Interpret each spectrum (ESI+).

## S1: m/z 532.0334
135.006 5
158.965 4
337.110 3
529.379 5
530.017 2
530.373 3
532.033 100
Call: Reads as inorganic or metal-containing ion. A better scan would help confirm this. (p = 0.74). RT = 574 s

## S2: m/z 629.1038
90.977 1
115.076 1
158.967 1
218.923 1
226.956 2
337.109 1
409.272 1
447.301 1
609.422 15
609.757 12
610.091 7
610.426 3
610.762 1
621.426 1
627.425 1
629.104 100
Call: Reads as inorganic or metal-containing ion. A better scan would help confirm this. (p = 0.71). RT = 636 s

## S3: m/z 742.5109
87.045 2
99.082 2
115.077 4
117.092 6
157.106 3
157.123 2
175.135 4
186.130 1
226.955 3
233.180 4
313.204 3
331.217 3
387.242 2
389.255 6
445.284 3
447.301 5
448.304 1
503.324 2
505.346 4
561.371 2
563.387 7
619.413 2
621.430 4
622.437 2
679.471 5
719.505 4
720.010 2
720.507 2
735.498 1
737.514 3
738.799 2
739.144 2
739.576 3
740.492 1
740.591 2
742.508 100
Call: Fragments with one fitting formula: 117.092 C6H13O2+, 115.077 C6H11O2+, 87.045 C4H7O2+. RT = 569 s

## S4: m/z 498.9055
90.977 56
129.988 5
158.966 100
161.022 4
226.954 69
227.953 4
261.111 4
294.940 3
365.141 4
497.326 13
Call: Probably not a sample metabolite as such: salt cluster ion, C7H3O10F6Na6+. (p = 0.96). RT = 647 s

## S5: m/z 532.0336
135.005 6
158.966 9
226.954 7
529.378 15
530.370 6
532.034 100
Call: Reads as inorganic or metal-containing ion. A better scan would help confirm this. (p = 0.69). RT = 573 s

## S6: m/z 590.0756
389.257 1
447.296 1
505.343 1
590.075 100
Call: Reads as inorganic or metal-containing ion. A better scan would help confirm this. (p = 0.78). RT = 615 s

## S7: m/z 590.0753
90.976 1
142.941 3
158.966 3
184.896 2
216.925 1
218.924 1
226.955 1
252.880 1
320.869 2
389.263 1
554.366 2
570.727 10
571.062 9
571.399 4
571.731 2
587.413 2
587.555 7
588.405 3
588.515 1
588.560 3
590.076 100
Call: Reads as inorganic or metal-containing ion. (p = 0.80). RT = 608 s

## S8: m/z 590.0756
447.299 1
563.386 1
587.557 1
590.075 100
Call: Reads as inorganic or metal-containing ion. A better scan would help confirm this. (p = 0.75). RT = 612 s

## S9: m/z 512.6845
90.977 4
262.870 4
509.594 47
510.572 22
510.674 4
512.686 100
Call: Reads as inorganic or metal-containing ion. A better scan would help confirm this. (p = 0.56). RT = 566 s

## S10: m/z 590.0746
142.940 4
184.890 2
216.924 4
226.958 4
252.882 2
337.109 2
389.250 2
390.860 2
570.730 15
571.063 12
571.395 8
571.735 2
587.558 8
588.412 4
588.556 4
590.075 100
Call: Reads as inorganic or metal-containing ion. (p = 0.80). RT = 607 s

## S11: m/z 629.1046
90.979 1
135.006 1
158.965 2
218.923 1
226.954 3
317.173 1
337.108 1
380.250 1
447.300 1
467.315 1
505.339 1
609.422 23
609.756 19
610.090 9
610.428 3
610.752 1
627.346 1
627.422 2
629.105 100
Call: Reads as inorganic or metal-containing ion. A better scan would help confirm this. (p = 0.75). RT = 635 s

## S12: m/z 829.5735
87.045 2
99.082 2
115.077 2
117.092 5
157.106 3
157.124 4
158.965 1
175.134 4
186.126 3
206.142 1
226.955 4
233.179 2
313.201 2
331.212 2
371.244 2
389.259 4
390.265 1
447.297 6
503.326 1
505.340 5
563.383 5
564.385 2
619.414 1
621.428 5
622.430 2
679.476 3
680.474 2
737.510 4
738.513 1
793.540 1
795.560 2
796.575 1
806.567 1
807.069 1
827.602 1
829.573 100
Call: Fragments with one fitting formula: 99.082 C6H11O+, 87.045 C4H7O2+. RT = 606 s

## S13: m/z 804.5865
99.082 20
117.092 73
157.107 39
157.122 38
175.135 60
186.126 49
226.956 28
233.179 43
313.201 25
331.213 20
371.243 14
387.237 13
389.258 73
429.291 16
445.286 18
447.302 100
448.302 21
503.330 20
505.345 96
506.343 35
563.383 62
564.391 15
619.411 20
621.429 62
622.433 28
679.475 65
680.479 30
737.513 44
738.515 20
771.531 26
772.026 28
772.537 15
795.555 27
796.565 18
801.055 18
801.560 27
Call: Fragments with one fitting formula: 117.092 C6H13O2+, 99.082 C6H11O+. RT = 588 s

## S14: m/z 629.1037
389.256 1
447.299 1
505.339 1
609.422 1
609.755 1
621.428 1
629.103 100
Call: Reads as inorganic or metal-containing ion. A better scan would help confirm this. (p = 0.59). RT = 639 s

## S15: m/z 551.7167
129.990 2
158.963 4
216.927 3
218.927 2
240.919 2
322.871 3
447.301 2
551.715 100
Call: Reads as inorganic or metal-containing ion. A better scan would help confirm this. (p = 0.55). RT = 585 s

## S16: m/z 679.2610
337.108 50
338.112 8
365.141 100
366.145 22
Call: Tentative formulas, best first: C33H43O15+ 0.38. RT = 635 s

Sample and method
Organism: Homo sapiens
Acquired on: impact
Method: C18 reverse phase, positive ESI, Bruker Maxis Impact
Clinical group: healthy
Extract: methanol-water (1:1)
Material: feces
Data set: SEED Grants - - Fecal
MassIVE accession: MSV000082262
